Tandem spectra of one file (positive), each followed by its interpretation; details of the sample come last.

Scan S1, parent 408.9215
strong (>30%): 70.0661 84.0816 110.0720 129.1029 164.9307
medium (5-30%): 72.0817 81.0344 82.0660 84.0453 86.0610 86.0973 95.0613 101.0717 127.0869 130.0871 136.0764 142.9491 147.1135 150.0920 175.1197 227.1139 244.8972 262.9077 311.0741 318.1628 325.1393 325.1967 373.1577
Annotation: Low-mass fragments fit 150.0920 C9H12NO+, 147.1135 C6H15N2O2+, 136.0764 C8H10NO+, 130.0871 C6H12NO2+, 129.1029 C6H13N2O+, 127.0869 C6H11N2O+, 110.0720 C5H8N3+, 101.0717 C4H9N2O+, 86.0973 C5H12N+, 84.0816 C5H10N+. Commonly read as 110.0720 (histidine immonium), 86.0973 (leucine or isoleucine immonium), 84.0816 (lysine or pipecolate immonium), though other structures fit. No formula scored well. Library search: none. tR 0.6 min.

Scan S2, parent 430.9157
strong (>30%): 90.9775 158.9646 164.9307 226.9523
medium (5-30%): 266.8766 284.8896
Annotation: Reads as salt cluster ion (C6H6O12Na7+). tR 0.6 min.

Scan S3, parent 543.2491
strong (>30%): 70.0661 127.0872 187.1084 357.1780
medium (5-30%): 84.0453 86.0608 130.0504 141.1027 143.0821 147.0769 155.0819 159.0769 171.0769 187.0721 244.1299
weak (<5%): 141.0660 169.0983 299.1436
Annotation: Low-mass fragments fit 171.0769 C7H11N2O3+, 159.0769 C6H11N2O3+, 155.0819 C7H11N2O2+, 147.0769 C5H11N2O3+, 143.0821 C6H11N2O2+, 141.1027 C7H13N2O+, 130.0504 C5H8NO3+, 127.0872 C6H11N2O+, 86.0608 C4H8NO+. No formula scored well. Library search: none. tR 1.0 min.

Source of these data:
MS platform: Q Exactive
Sample: method: C18 reverse phase, positive ESI, Q Exactive; treatment: chemical mixture added; time: 0 h; run type: medium control; extract: methanol-water 1:1
Title: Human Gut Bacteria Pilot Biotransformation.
Tags: biotransformation, hamburger
MassIVE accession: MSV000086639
